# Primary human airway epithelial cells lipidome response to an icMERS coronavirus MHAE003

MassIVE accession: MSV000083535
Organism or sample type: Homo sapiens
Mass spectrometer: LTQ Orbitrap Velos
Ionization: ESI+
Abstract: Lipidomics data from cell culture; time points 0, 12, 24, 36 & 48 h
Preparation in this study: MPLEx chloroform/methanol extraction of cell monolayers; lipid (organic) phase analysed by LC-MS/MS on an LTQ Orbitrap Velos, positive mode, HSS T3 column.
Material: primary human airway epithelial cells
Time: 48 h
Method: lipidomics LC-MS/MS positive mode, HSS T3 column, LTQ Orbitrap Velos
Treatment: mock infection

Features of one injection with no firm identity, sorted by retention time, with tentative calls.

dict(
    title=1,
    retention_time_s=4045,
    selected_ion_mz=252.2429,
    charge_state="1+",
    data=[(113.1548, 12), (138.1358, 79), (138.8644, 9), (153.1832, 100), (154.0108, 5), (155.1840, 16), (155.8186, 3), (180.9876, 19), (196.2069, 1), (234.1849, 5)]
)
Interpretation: The ion is C15H30N3+. A better scan would help confirm this. Some main peaks are unassigned, so the spectrum may be mixed.

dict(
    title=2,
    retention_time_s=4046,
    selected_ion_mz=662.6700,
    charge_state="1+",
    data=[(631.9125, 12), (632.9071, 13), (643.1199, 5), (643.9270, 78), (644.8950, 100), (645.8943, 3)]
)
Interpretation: Best ion formula, uncertain: C44H86NO2+. The selected precursor is its M+2 isotope peak.

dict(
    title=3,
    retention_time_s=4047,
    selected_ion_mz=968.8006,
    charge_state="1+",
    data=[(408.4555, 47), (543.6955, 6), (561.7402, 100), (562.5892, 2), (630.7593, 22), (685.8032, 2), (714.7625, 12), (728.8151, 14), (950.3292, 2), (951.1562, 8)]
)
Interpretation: Best ion formula, uncertain: C57H111NO8P+. A better scan would help confirm this.

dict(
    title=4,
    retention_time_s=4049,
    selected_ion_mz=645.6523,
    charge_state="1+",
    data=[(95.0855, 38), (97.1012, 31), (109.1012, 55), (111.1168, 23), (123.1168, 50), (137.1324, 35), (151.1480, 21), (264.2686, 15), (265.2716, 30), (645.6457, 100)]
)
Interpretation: Small ions: 123.1168 C9H15+, 109.1012 C8H13+, 95.0855 C7H11+. Ranked ion formulas (unconfirmed): C44H85O2+ (85% of fragment height). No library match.

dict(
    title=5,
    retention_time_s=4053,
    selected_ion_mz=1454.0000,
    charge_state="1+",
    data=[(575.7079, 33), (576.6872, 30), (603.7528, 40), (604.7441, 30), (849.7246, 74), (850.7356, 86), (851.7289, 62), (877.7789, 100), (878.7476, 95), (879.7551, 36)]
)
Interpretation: Best ion formula, uncertain: C79H146NaO17P2+. The selected precursor is its M+2 isotope peak.

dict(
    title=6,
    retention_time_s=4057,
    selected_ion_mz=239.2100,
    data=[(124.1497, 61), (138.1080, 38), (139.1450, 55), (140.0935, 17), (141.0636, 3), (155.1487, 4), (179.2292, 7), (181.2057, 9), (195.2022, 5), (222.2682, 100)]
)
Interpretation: The ion is C14H27N2O+. A better scan would help confirm this. Some main peaks are unassigned, so the spectrum may be mixed.

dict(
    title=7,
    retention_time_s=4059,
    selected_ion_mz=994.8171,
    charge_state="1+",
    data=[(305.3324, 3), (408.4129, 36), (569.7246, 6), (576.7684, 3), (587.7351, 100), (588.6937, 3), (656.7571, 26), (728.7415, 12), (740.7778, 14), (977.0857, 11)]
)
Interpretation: Best ion formula, uncertain: C59H113NO8P+. A better scan would help confirm this.

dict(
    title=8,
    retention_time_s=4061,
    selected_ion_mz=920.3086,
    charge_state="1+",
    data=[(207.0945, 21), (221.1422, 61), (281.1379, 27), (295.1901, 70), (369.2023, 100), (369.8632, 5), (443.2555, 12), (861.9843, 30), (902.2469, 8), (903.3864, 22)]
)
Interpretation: Reads as siloxane background ion. A better scan would help confirm this.
